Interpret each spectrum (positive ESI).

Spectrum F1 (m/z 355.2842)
- [67.055 0.51] (C5H7+)
- [69.070 0.28] (C5H9+)
- [81.070 1.00] (C6H9+)
- [83.086 0.35] (C6H11+)
- [90.977 0.22]
- [93.070 0.22] (C7H9+)
- [95.086 0.94] (C7H11+)
- [97.101 0.25] (C7H13+)
- [109.101 0.62] (C8H13+)
- [119.086 0.25] (C9H11+)
- [121.101 0.43] (C9H13+)
- [123.117 0.42] (C9H15+)
- [133.102 0.28] (C10H13+)
- [161.133 0.31] (C12H17+)
- [245.227 0.66] (C18H29+)
- [263.237 0.72] (C18H31O+ loss of C3H8O3)
- [337.274 0.43] (C21H37O3+ loss of H2O)
- [355.283 0.32] (C21H39O4+ (precursor))
ID: C21H39O4+; most likely C21H38O4 as [M+H]+. No structure assigned. Estimated probability 0.97. tR 377 s.

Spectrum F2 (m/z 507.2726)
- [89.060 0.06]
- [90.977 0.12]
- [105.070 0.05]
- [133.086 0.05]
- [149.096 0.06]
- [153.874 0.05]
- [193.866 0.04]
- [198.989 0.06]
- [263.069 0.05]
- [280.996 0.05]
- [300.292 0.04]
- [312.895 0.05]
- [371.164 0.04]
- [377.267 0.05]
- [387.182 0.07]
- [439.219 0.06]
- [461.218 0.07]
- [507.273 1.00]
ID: Ion formula C29H40NaO6+; adduct and structure open. This ion alone may not settle the call. tR 378 s.

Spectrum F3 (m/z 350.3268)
- [57.070 0.02]
- [71.086 0.02]
- [85.101 0.01]
- [89.060 0.69]
- [90.063 0.03]
- [107.070 0.04]
- [109.101 0.01]
- [133.086 0.12]
- [151.097 1.00] (C6H15O4+)
- [152.100 0.07]
ID: [M+NH4]+ of C19H40O4; a weak lead is 2-[2-(2-tridecoxyethoxy)ethoxy]ethanol, CCCCCCCCCCCCCOCCOCCOCCO or something close to it. Class: Organooxygen compounds. Estimated probability 0.50. tR 378 s.
Possible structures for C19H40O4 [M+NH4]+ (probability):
  2-[2-(2-tridecoxyethoxy)ethoxy]ethanol, CCCCCCCCCCCCCOCCOCCOCCO, p=0.50
  2-[2-(2-tridecan-2-yloxyethoxy)ethoxy]ethanol, CCCCCCCCCCCC(C)OCCOCCOCCO, p=0.09
  something else, p=0.41

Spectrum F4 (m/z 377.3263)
- [57.070 0.06] (C4H9+)
- [71.086 0.02]
- [85.065 0.02]
- [85.101 0.02]
- [87.044 0.01]
- [89.060 1.00]
- [90.063 0.04]
- [90.977 0.02]
- [107.070 0.08] (C4H11O3+)
- [123.081 0.02]
- [133.086 0.42]
- [134.090 0.04]
- [143.107 0.03]
- [149.024 0.03]
- [151.097 0.10] (C6H15O4+)
- [177.113 0.07]
- [195.123 0.52] (C8H19O5+)
- [196.127 0.06]
ID: [M+H]+ of C21H44O5; a weak lead is 2-[2-[2-(2-tridecoxyethoxy)ethoxy]ethoxy]ethanol, CCCCCCCCCCCCCOCCOCCOCCOCCO or something close to it. Class: Organooxygen compounds. Estimated probability 0.60. tR 379 s.
Possible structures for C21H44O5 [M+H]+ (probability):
  2-[2-[2-(2-tridecoxyethoxy)ethoxy]ethoxy]ethanol, CCCCCCCCCCCCCOCCOCCOCCOCCO, p=0.60
  something else, p=0.40

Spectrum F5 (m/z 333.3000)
- [57.070 0.02]
- [81.070 0.01]
- [87.044 0.01]
- [89.060 1.00]
- [90.063 0.05]
- [95.086 0.01]
- [97.065 0.03]
- [107.070 0.05] (C4H11O3+)
- [109.101 0.01]
- [113.060 0.01]
- [123.081 0.01]
- [131.071 0.01]
- [133.086 0.13]
- [151.097 0.73] (C6H15O4+)
- [152.100 0.04]
- [174.990 0.02]
- [189.006 0.02]
- [225.042 0.02]
ID: [M+H]+ of C19H40O4; a weak lead is 2-[2-(2-tridecoxyethoxy)ethoxy]ethanol, CCCCCCCCCCCCCOCCOCCOCCO or something close to it. Class: Organooxygen compounds. Estimated probability 0.63. tR 379 s.
Possible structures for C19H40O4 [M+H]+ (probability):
  2-[2-(2-tridecoxyethoxy)ethoxy]ethanol, CCCCCCCCCCCCCOCCOCCOCCO, p=0.63
  2-[2-[2-(11-methyldodecoxy)ethoxy]ethoxy]ethanol, CC(C)CCCCCCCCCCOCCOCCOCCO, p=0.03
  something else, p=0.34

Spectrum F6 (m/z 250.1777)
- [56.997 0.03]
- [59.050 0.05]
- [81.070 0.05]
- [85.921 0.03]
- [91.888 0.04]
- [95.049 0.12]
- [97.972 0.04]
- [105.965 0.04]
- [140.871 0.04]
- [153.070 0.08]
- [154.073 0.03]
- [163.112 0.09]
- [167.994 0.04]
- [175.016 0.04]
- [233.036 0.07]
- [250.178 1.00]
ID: Ion formula C13H25NNaO2+; adduct and structure open. This ion alone may not settle the call. tR 380 s.

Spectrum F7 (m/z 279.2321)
- [57.070 0.28] (C4H9+)
- [67.055 0.64] (C5H7+)
- [69.070 0.26] (C5H9+)
- [71.086 0.14] (C5H11+)
- [81.070 0.97] (C6H9+)
- [83.086 0.16] (C6H11+)
- [90.977 0.24]
- [95.086 0.89] (C7H11+)
- [97.101 0.14] (C7H13+)
- [107.086 0.18] (C8H11+)
- [109.101 0.64] (C8H13+)
- [121.102 0.13] (C9H13+)
- [123.117 0.51] (C9H15+)
- [137.133 0.15] (C10H17+)
- [149.024 1.00]
- [225.103 0.14]
- [239.118 0.16]
- [279.232 0.38] (C18H31O2+ (precursor))
ID: Ion formula C18H31O2+; adduct and structure open. Class: Fatty Acyls. Estimated probability 1.00. tR 380 s.

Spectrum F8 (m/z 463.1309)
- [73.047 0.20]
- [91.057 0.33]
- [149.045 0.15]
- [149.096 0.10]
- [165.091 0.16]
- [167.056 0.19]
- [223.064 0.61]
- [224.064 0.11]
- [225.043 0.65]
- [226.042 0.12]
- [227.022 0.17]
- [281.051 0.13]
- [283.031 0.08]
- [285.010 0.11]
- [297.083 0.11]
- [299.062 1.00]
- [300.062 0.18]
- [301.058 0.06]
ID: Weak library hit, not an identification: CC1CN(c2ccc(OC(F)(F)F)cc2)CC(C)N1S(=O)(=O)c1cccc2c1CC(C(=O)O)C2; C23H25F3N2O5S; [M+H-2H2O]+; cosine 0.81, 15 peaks. Fragments with one fitting formula: 165.091 C10H13O2+, 149.096 C10H13O+. tR 382 s.

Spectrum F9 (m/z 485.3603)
- [57.070 0.03]
- [69.070 0.03]
- [81.070 0.04] (C6H9+)
- [85.065 0.03]
- [89.060 0.08]
- [91.054 0.10] (C7H7+)
- [91.887 0.03]
- [91.890 0.03]
- [93.070 0.03]
- [105.070 0.03]
- [109.101 0.03]
- [111.081 0.04]
- [133.102 1.00] (C10H13+)
- [134.105 0.14]
- [147.081 0.04] (C10H11O+)
- [149.096 0.11] (C10H13O+)
- [171.102 0.03]
- [485.361 0.20] (C29H50NaO4+ (precursor))
ID: Best ion formula, uncertain: C29H50NaO4+. This ion alone may not settle the call. Estimated probability 0.64. tR 382 s.

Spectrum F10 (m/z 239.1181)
- [69.070 0.04] (C5H9+)
- [73.029 0.05]
- [83.086 0.04]
- [89.060 0.14]
- [90.977 0.25]
- [94.065 0.04] (C6H8N+)
- [109.101 0.04]
- [118.065 0.04] (C8H8N+)
- [121.102 0.04]
- [123.081 0.09] (C8H11O+)
- [133.086 0.05]
- [135.117 0.05]
- [146.060 0.24] (C9H8NO+ loss of C6H7N)
- [147.068 0.19] (C9H9NO+•)
- [160.076 0.04] (C10H10NO+ loss of C5H5N)
- [198.092 0.05] (C13H12NO+ loss of C2H3N)
- [211.123 0.06] (C14H15N2+ loss of CO)
- [239.118 1.00] (C15H15N2O+ (precursor))
ID: Best ion formula, uncertain: C15H15N2O+. This spectrum alone may not be enough to confirm it. Estimated probability 0.84. tR 383 s.

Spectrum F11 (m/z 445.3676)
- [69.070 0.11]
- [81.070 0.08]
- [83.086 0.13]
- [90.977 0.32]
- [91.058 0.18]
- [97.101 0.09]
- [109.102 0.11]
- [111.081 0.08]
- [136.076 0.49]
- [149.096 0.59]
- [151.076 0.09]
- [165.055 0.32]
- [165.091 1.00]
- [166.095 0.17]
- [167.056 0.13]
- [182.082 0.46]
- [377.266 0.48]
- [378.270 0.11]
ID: C29H49O3+; most likely C29H48O3 as [M+H]+. No structure assigned. Much of the strong signal is not assigned to this ion. tR 383 s.

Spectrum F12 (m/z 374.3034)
- [81.070 0.09] (C6H9+)
- [83.086 0.05] (C6H11+)
- [90.977 0.54]
- [93.070 0.07] (C7H9+)
- [95.049 0.04] (C6H7O+)
- [95.086 0.16] (C7H11+)
- [97.065 0.09] (C6H9O+)
- [99.044 0.06] (C5H7O2+)
- [105.070 0.05] (C8H9+)
- [109.065 0.05] (C7H9O+)
- [109.101 0.08] (C8H13+)
- [119.086 0.06] (C9H11+)
- [121.102 0.08] (C9H13+)
- [123.081 0.09] (C8H11O+)
- [133.101 0.05] (C10H13+)
- [135.117 0.05] (C10H15+)
- [149.024 0.05]
- [374.303 1.00] (C22H41NNaO2+ (precursor))
ID: Ion formula C22H41NNaO2+; adduct and structure open. This ion alone may not settle the call. Estimated probability 0.96. tR 383 s.

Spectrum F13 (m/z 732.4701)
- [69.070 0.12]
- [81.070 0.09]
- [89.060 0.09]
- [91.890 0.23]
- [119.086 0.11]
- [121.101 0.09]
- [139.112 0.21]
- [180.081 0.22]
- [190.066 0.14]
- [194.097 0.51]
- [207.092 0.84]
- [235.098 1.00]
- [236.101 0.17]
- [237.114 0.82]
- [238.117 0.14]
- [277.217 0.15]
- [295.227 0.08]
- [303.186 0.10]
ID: Fragments with one fitting formula: 139.112 C9H15O+, 121.101 C9H13+, 119.086 C9H11+, 89.060 C4H9O2+, 81.070 C6H9+, 69.070 C5H9+. tR 385 s.

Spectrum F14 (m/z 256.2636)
- [57.070 0.07] (C4H9+)
- [69.070 0.06] (C5H9+)
- [71.086 0.05] (C5H11+)
- [80.948 0.05]
- [81.070 0.05] (C6H9+)
- [83.086 0.05] (C6H11+)
- [88.076 0.11] (C4H10NO+)
- [89.060 0.08]
- [95.086 0.07] (C7H11+)
- [102.091 0.05] (C5H12NO+)
- [113.060 0.05]
- [120.987 0.08]
- [121.101 0.06] (C9H13+)
- [123.081 0.05]
- [133.086 0.08]
- [135.117 0.06] (C10H15+)
- [137.097 0.05]
- [256.264 1.00] (C16H34NO+ (precursor))
ID: C16H34NO+; most likely C16H33NO as [M+H]+. No structure assigned. Estimated probability 0.86. tR 388 s.
Possible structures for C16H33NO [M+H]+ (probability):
  Palmitamide, CCCCCCCCCCCCCCCC(N)=O, p=0.22
  something else, p=0.78

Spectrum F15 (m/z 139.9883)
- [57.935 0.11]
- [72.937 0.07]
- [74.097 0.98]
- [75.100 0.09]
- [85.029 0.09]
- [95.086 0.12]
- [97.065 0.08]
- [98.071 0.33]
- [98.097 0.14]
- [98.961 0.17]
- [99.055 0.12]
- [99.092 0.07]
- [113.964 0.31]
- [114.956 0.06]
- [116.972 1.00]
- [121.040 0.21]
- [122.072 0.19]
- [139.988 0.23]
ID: Reads as inorganic or metal-containing ion. This scan alone may not settle the call. Estimated probability 0.78. tR 389 s.

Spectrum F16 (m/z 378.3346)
- [57.070 0.04] (C4H9+)
- [72.081 0.05] (C4H10N+)
- [81.019 0.13]
- [89.060 0.08]
- [90.977 0.10]
- [91.889 0.04]
- [94.026 0.07] (C3H5NNaO+)
- [97.065 0.04] (C6H9O+)
- [99.044 0.05] (C5H7O2+)
- [106.951 0.06]
- [107.967 0.03]
- [118.087 0.05] (C5H12NO2+)
- [133.086 0.04]
- [184.889 0.05]
- [193.145 0.04]
- [195.123 0.10]
- [222.147 0.07] (C11H21NNaO2+)
- [378.335 1.00] (C22H45NNaO2+ (precursor))
ID: C22H45NNaO2+; most likely C22H45NO2 as [M+Na]+. No structure assigned. Class: Fatty Acyls. This ion alone may not settle the call. Estimated probability 0.87. tR 389 s.

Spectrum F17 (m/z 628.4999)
- [71.086 0.01]
- [73.065 0.01]
- [87.044 0.05] (C4H7O2+)
- [89.060 1.00] (C4H9O2+)
- [90.063 0.04]
- [91.890 0.01]
- [107.070 0.01]
- [131.071 0.01]
- [133.086 0.66] (C6H13O3+)
- [134.090 0.05]
- [177.112 0.15] (C8H17O4+)
- [221.139 0.02]
- [239.148 0.01]
- [283.175 0.01]
- [327.201 0.01]
- [371.228 0.01]
- [415.254 0.11] (C18H39O10+)
- [416.258 0.02]
ID: [M+NH4]+ of C32H66O10; a weak lead is CCCCCCCCCCCCCCOCCOCCOCCOCCOCCOCCOCCOCCOCCO or something close to it. Class: Organooxygen compounds. Estimated probability 0.66. tR 390 s.
Possible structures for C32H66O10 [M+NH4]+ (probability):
  CCCCCCCCCCCCCCOCCOCCOCCOCCOCCOCCOCCOCCOCCO, p=0.66
  something else, p=0.34

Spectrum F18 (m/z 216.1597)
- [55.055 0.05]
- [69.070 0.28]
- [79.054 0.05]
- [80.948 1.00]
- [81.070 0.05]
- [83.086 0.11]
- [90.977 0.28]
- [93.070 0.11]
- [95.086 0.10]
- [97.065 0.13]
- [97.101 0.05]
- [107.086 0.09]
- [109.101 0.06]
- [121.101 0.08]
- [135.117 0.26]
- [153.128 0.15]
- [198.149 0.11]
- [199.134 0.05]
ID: Ion formula C11H22NO3+; adduct and structure open. Much of the strong signal is not assigned to this ion. tR 390 s.

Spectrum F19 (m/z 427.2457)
- [69.070 0.08] (C5H9+)
- [72.995 0.07]
- [81.070 0.09] (C6H9+)
- [83.006 0.06]
- [95.085 0.10] (C7H11+)
- [109.101 0.10] (C8H13+)
- [114.048 0.08]
- [133.102 0.09] (C10H13+)
- [151.076 0.06] (C9H11O2+)
- [165.091 0.18] (C10H13O2+)
- [167.105 0.16] (C8H16NaO2+)
- [174.983 0.07]
- [189.016 0.12] (C8H6NaO4+)
- [301.142 0.14] (C16H22NaO4+)
- [315.121 0.18] (C16H20NaO5+)
- [386.180 0.10]
- [417.938 0.07]
- [427.245 1.00] (C24H36NaO5+ (precursor))
ID: C24H36NaO5+; most likely C24H36O5 as [M+Na]+. No structure assigned. Class: Benzene and substituted derivatives. This ion alone may not settle the call. Estimated probability 0.90. tR 392 s.

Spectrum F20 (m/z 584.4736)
- [71.086 0.01]
- [73.065 0.01]
- [87.044 0.04] (C4H7O2+)
- [89.060 1.00] (C4H9O2+)
- [90.063 0.04]
- [91.889 0.01]
- [107.070 0.01]
- [131.071 0.02]
- [133.086 0.54] (C6H13O3+)
- [134.090 0.04]
- [177.113 0.14] (C8H17O4+)
- [221.138 0.02]
- [239.149 0.01]
- [283.175 0.02]
- [327.202 0.02]
- [371.228 0.14] (C16H35O9+)
- [372.232 0.03]
ID: [M+NH4]+ of C30H62O9; a weak lead is CCCCCCCCCCCCCCOCCOCCOCCOCCOCCOCCOCCOCCO or something close to it. Class: Organooxygen compounds. Estimated probability 0.60. tR 392 s.
Possible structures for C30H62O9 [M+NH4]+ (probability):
  CCCCCCCCCCCCCCOCCOCCOCCOCCOCCOCCOCCOCCO, p=0.60
  something else, p=0.40

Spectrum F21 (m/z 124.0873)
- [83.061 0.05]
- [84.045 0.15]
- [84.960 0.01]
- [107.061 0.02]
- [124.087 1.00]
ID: Best ion formula, uncertain: C6H10N3+. tR 393 s.

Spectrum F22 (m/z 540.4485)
- [71.086 0.01]
- [87.044 0.03]
- [89.060 1.00]
- [90.063 0.04]
- [107.070 0.01]
- [131.071 0.01]
- [133.086 0.77]
- [134.090 0.06]
- [177.112 0.17]
- [178.116 0.01]
- [195.123 0.01]
- [221.139 0.02]
- [239.149 0.03]
- [283.175 0.03]
- [327.201 0.37] (C14H31O8+)
- [328.205 0.06]
ID: [M+NH4]+ of C28H58O8; a weak lead is CCCCCCCCCCCCCCOCCOCCOCCOCCOCCOCCOCCO or something close to it. Class: Organooxygen compounds. Estimated probability 0.60. tR 393 s.
Possible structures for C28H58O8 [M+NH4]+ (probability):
  CCCCCCCCCCCCCCOCCOCCOCCOCCOCCOCCOCCO, p=0.60
  something else, p=0.40

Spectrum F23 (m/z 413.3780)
- [57.070 0.02]
- [69.070 0.02]
- [71.086 0.02]
- [81.070 0.02]
- [83.086 0.02]
- [95.086 0.02]
- [97.101 0.02]
- [119.086 0.05] (C9H11+)
- [149.096 1.00] (C10H13O+)
- [150.100 0.10]
- [151.076 0.04]
- [165.091 0.01]
- [175.112 0.09] (C12H15O+)
- [189.128 0.84] (C13H17O+)
- [190.131 0.13]
- [203.143 0.06] (C14H19O+)
- [345.238 0.02]
- [413.378 0.05] (C29H49O+ (precursor))
ID: [M+H-H2O]+ of C29H50O2; a weak lead is alpha-Tocopherol, Cc1c(C)c2c(c(C)c1O)CCC(C)(CCCC(C)CCCC(C)CCCC(C)C)O2 or something close to it. Class: Prenol lipids. Estimated probability 0.60. tR 393 s.
Possible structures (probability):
  alpha-Tocopherol, Cc1c(C)c2c(c(C)c1O)CCC(C)(CCCC(C)CCCC(C)CCCC(C)C)O2 as [M+H-H2O]+, p=0.60
  2,5,7,8-tetramethyl-2-(4,8,12-trimethyltridecyl)chromene, Cc1cc(C)c2c(c1C)OC(C)(CCCC(C)CCCC(C)CCCC(C)C)C=C2 as [M+H]+ (in silico), p=0.04
  2-hexadecyl-2,5,7,8-tetramethyl-3,4-dihydrochromen-6-ol, CCCCCCCCCCCCCCCCC1(C)CCc2c(C)c(O)c(C)c(C)c2O1 as [M+H-H2O]+, p=0.03
  Cc1cc(C)c2c(c1C)OC(C)(CCCC(C)CCCC(C)CCCC(C)C)C(O)C2 as [M+H-H2O]+, p=0.03
  Cc1c(C)c2c(c(C)c1O)CC(C)(CCCC(C)CCCC(C)CCCC(C)C)OC2 as [M+H-H2O]+, p=0.03
  something else, p=0.27

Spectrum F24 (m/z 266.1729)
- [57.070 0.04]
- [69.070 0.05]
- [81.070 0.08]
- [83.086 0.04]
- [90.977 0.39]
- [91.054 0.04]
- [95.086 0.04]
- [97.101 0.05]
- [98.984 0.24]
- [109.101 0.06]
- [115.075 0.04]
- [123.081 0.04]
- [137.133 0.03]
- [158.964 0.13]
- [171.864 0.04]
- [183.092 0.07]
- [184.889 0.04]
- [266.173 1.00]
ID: Ion formula C13H25NNaO3+; adduct and structure open. This ion alone may not settle the call. tR 394 s.

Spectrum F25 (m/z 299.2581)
- [57.070 0.26] (C4H9+)
- [69.070 0.21] (C5H9+)
- [71.086 0.13] (C5H11+)
- [80.948 0.11]
- [81.070 0.26] (C6H9+)
- [83.086 0.14] (C6H11+)
- [89.060 0.20]
- [95.086 0.20] (C7H11+)
- [97.101 0.14] (C7H13+)
- [107.086 0.15] (C8H11+)
- [109.101 0.22] (C8H13+)
- [111.117 0.12] (C8H15+)
- [123.081 0.11] (C8H11O+)
- [123.117 0.12] (C9H15+)
- [141.128 0.14] (C9H17O+)
- [165.978 0.11]
- [184.889 1.00]
- [185.889 0.21]
ID: Ion formula C18H35O3+; adduct and structure open. Estimated probability 0.96. tR 395 s.
Possible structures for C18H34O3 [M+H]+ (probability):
  FA 18:1+1O, CCCCCCCCC1OC1CCCCCCCC(=O)O, p=0.06
  12-Oxooctadecanoic acid, CCCCCCC(=O)CCCCCCCCCCC(=O)O, p=0.03
  something else, p=0.91
